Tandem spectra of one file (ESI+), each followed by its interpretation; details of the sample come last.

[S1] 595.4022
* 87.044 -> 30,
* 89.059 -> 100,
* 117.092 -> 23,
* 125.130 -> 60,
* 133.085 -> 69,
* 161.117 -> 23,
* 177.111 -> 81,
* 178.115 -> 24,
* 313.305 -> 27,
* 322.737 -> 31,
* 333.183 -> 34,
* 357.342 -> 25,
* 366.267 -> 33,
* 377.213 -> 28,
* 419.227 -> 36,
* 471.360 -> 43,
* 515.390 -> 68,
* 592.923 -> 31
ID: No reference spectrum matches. No confident formula. Fragments with one fitting formula: 125.130 C9H17+, 89.059 C4H9O2+, 87.044 C4H7O2+. Often a marker: 89.059 (polyethylene glycol unit); isomers are possible. It comes off at 7.7 min.

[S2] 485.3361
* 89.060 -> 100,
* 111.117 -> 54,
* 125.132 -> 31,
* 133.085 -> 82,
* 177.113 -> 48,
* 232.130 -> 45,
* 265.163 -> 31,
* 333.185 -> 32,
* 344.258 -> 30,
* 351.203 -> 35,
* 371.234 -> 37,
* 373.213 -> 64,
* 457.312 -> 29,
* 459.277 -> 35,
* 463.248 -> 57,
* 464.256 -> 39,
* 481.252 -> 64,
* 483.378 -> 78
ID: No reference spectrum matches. No confident formula. Fragments with one fitting formula: 125.132 C9H17+, 111.117 C8H15+, 89.060 C4H9O2+. Often a marker: 89.060 (polyethylene glycol unit); isomers are possible. It comes off at 7.8 min.

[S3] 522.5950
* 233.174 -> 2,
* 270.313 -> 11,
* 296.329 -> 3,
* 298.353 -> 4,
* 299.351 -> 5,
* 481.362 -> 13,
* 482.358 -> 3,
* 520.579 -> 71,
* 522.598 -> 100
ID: Best ion formula, uncertain: C36H76N+. It comes off at 7.9 min.

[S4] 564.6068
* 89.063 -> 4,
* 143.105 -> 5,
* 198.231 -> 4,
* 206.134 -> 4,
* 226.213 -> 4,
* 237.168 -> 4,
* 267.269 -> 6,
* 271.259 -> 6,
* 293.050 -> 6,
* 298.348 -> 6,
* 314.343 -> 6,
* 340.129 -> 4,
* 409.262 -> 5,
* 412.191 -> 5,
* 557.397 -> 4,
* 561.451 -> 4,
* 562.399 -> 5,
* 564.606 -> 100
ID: Best ion formula, uncertain: C38H78NO+. This scan alone may not settle the call. It comes off at 8.1 min.

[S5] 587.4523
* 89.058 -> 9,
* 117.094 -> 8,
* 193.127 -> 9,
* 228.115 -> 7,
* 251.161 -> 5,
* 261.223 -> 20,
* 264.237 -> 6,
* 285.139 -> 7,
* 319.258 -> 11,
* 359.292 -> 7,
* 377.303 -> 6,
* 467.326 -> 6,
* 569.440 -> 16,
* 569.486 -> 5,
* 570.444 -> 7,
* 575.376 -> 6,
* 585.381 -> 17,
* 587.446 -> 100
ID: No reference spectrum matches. No confident formula. Precursor loses H2O to 569.440. It comes off at 8.1 min.

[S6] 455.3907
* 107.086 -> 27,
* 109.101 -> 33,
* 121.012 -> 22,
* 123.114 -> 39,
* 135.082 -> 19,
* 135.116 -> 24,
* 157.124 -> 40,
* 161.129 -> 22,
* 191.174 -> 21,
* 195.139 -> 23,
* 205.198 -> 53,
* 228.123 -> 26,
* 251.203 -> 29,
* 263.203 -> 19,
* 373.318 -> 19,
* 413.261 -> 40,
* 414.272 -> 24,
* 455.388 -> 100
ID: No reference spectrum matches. No confident formula. Fragments with one fitting formula: 157.124 C9H17O2+. It comes off at 8.5 min.

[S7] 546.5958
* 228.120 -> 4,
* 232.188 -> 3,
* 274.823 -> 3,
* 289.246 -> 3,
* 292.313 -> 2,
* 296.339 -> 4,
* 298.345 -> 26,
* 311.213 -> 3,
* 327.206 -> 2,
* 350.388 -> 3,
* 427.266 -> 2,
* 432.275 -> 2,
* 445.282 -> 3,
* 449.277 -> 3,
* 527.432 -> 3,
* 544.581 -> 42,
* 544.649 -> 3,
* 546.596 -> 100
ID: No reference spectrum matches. Ranked ion formulas (unconfirmed): C38H76N+ 0.29. It comes off at 8.5 min.

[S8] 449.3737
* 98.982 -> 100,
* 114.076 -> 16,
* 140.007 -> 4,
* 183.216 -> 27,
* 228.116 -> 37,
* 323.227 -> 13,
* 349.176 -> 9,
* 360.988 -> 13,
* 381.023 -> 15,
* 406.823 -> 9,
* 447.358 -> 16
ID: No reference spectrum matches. Ranked ion formulas (unconfirmed): C25H54O4P+ 0.09. It comes off at 9.6 min.

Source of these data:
Organism: Homo sapiens
MS platform: maXis
Preparation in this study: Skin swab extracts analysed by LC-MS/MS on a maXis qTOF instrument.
Material: skin swab extract
Data set: skin swabs
